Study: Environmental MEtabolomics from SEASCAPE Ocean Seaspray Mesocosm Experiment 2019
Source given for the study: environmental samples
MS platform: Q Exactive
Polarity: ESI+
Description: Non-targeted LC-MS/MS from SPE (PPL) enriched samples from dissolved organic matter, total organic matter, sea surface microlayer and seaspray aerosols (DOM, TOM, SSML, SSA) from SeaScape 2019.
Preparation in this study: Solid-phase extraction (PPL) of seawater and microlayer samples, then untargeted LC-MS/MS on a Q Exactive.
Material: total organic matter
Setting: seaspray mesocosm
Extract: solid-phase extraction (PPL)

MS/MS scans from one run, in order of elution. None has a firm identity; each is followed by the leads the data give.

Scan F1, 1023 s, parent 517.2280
69.0334;100 <C4H5O+>
86.0969;9
87.0445;10 <C4H7O2+>
89.0454;5
123.1174;5 <C9H15+>
141.1091;5
146.9819;57
147.9856;5
149.0240;9 <C8H5O3+>
155.0711;15 <C8H11O3+>
235.0985;7
311.2587;18
312.2612;33
312.9488;5
Annotation?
Ion formula probably C24H37O12+. This scan alone may not settle the call.
Chance of each structure: CC1CC(=O)OC(C)CC(=O)OC(C)CC(=O)OC(C)CC(=O)OC(C)CC(=O)OC(C)CC(=O)O1 as [M+H]+ 0.20; CC(O)CC(=O)OC(C)CC(=O)OC(C)CC(=O)OC(C)CC(=O)OC(C)CC(=O)OC(C)CC(=O)O as [M+H-H2O]+ 0.09; 3-(3-but-3-enoyloxybutanoyloxy)butanoic acid, C=CCC(=O)OC(C)CC(=O)OC(C)CC(=O)O as [2M+H]+ 0.04; other 0.67

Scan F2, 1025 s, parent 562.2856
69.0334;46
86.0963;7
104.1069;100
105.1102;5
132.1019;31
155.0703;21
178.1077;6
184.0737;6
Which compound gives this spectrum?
Candidate ion formulas, none certain: C26H44NO12+ (83% of fragment height). Assuming C26H44NO12+: fragment formulas: 178.1077 C7H16NO4+, 155.0703 C8H11O3+, 69.0334 C4H5O+. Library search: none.

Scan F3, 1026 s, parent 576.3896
79.0542;8 <C6H7+>
81.0698;6 <C6H9+>
91.0542;10 <C7H7+>
93.0698;10 <C7H9+>
95.0856;6 <C7H11+>
104.1070;41 <C5H14NO+>
105.0700;8 <C8H9+>
117.0702;5 <C9H9+>
119.0858;7 <C9H11+>
131.0858;7 <C10H11+>
192.1234;48 <C8H18NO4+>
248.1497;16 <C11H22NO5+>
385.2744;11 <C25H37O3+>
576.3907;100 <C33H54NO7+ (precursor)>
Which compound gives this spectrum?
Ion formula probably C33H54NO7+.
